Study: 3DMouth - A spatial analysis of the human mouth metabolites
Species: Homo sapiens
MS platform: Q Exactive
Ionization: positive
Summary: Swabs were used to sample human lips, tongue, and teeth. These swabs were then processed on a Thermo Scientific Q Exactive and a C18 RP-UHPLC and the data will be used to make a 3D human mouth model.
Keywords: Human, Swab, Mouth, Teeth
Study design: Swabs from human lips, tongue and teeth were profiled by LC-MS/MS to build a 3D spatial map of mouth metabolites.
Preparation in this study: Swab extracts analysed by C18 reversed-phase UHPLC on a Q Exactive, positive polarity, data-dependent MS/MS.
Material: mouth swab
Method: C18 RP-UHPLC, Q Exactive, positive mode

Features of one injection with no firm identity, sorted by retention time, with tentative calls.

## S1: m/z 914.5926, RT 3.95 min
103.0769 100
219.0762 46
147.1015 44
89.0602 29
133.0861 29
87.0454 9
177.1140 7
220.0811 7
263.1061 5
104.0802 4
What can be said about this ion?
Low-mass fragments fit 103.0769 C5H11O2+, 89.0602 C4H9O2+, 87.0454 C4H7O2+. Often a marker: 89.0602 (polyethylene glycol unit); isomers are possible. Formula: undetermined. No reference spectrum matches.

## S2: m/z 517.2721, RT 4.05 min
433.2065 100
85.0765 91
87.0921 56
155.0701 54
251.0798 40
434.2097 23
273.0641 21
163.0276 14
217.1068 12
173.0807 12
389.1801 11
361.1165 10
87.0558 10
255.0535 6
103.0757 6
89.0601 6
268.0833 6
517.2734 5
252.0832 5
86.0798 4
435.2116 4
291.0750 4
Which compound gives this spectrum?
Low-mass fragments fit 89.0601 C4H9O2+, 87.0921 C4H11N2+, 87.0558 C3H7N2O+, 85.0765 C4H9N2+. Formula: undetermined. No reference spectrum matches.

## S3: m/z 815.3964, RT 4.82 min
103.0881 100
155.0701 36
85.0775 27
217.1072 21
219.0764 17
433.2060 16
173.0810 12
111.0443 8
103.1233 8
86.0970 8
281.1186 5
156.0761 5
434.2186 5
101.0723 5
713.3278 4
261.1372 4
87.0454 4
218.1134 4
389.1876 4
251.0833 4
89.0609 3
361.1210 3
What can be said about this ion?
Low-mass fragments fit 103.1233 C5H15N2+, 103.0881 C4H11N2O+, 86.0970 C5H12N+, 85.0775 C4H9N2+. Formula: undetermined. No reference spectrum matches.

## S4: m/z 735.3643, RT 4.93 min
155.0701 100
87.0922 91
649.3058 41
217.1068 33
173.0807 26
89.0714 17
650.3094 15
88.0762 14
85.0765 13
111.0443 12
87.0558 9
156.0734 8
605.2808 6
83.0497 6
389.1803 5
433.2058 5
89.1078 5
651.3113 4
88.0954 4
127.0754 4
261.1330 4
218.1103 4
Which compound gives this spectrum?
Low-mass fragments fit 89.0714 C3H9N2O+, 88.0762 C4H10NO+, 87.0922 C4H11N2+, 87.0558 C3H7N2O+, 85.0765 C4H9N2+. Formula: undetermined. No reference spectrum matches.

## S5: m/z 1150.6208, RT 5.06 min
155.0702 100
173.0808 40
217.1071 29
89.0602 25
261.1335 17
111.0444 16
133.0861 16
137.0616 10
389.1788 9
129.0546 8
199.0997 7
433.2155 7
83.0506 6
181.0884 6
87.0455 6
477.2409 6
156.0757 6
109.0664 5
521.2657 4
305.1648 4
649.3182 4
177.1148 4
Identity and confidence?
Low-mass fragments fit 89.0602 C4H9O2+, 87.0455 C4H7O2+, 83.0506 C5H7O+. Often a marker: 89.0602 (polyethylene glycol unit); isomers are possible. Formula: undetermined. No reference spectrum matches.

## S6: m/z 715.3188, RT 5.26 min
715.3137 100 C32H52NaO16+ (precursor)
155.0703 41
173.0809 20 C8H13O4+
217.1070 19 C10H17O5+
219.0764 12
111.0444 9 C6H7O2+
156.0739 7
89.0613 6
129.0550 6 C6H9O3+
149.0730 5
83.0506 4 C5H7O+
698.3318 3
103.0770 3
133.0878 3
261.1368 3
174.0866 3
389.1875 3
433.2148 3
251.0833 3
281.1187 3 C18H17O3+
220.0832 3
417.2182 3
Which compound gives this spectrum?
Ion C32H52NaO16+, likely [M+Na]+ of C32H52O16; structure open. This ion alone may not settle the call.

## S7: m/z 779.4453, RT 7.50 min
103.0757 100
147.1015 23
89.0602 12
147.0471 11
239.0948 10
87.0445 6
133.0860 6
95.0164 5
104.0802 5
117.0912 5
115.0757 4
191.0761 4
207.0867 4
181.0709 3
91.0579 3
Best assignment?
Low-mass fragments fit 89.0602 C4H9O2+, 87.0445 C4H7O2+. Formula: undetermined. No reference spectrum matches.

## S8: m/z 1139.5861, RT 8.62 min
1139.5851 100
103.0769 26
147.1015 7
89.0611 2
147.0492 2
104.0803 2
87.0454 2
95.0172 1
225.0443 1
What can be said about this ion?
Low-mass fragments fit 103.0769 C5H11O2+, 89.0611 C4H9O2+, 87.0454 C4H7O2+. Formula: undetermined. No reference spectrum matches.

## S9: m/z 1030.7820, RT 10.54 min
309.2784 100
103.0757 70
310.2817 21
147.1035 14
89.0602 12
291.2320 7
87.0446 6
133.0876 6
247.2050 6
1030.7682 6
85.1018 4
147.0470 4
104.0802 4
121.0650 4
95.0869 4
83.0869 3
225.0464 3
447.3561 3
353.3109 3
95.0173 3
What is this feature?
Low-mass fragments fit 89.0602 C4H9O2+, 87.0446 C4H7O2+. Formula: undetermined. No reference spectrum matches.

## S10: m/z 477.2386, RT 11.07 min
155.0724 100
232.9281 37
217.1101 30 C13H15NO2+•
250.9400 13
173.0825 12 C8H13O4+
111.0452 12 C6H7O2+
433.2155 9 C26H29N2O4+ (loss of C2H4O)
477.2361 9 C28H33N2O5+ (precursor)
310.8511 8
338.8467 7
129.0558 7 C6H9O3+
365.8358 7
233.1566 7
389.1853 6 C24H25N2O3+ (loss of C4H8O2)
261.1353 6
345.1605 6 C22H21N2O2+
187.2299 5
What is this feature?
Tentative composition C28H33N2O5+.
